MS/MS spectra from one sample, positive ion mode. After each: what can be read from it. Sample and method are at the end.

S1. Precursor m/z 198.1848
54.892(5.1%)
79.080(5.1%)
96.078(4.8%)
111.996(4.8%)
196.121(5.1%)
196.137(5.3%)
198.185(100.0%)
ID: Ion formula probably C12H24NO+. tR 517 s.

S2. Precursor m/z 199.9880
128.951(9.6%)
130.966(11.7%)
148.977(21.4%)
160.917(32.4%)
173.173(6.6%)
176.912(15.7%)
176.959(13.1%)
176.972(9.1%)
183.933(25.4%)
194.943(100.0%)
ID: Reads as inorganic or metal-containing ion. (p = 0.80). tR 105 s.

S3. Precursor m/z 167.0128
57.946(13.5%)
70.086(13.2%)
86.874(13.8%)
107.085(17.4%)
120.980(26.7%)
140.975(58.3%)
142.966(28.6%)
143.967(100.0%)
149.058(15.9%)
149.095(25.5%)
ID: Reads as inorganic or metal-containing ion. (p = 0.80). tR 234 s.

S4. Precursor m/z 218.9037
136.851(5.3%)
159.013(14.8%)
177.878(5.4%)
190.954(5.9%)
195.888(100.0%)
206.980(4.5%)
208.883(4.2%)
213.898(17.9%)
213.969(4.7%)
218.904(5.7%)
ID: Reads as inorganic or metal-containing ion. (p = 0.80). tR 44 s.

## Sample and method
MS platform: LTQ Orbitrap Elite
Sample: method: LC-MS/MS positive mode, LTQ Orbitrap Elite; run type: blank
Title: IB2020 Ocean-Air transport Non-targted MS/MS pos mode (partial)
